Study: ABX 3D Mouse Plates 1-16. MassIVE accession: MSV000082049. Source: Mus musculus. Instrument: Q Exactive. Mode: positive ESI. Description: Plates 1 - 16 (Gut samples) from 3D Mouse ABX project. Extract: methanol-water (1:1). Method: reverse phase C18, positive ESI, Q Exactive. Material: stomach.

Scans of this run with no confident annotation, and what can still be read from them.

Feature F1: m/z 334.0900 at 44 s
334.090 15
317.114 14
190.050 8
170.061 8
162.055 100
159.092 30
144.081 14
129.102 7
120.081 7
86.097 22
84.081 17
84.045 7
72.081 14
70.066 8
Low-mass fragments fit 159.092 C10H11N2+, 144.081 C10H10N+, 120.081 C8H10N+, 86.097 C5H12N+, 84.081 C5H10N+, 84.045 C4H6NO+, 72.081 C4H10N+, 70.066 C4H8N+.

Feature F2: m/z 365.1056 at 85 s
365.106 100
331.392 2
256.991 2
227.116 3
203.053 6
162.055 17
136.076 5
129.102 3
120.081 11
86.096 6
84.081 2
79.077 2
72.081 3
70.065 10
Losses from the precursor: C6H10O5 to 203.053. Low-mass fragments fit 136.076 C8H10NO+, 120.081 C8H10N+, 86.096 C5H12N+, 84.081 C5H10N+, 72.081 C4H10N+, 70.065 C4H8N+.

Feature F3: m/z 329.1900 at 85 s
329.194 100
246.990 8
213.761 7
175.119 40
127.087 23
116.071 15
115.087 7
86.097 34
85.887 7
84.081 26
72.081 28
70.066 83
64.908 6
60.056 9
Low-mass fragments fit 127.087 C6H11N2O+, 116.071 C5H10NO2+, 115.087 C5H11N2O+, 86.097 C5H12N+, 84.081 C5H10N+, 72.081 C4H10N+, 70.066 C4H8N+.
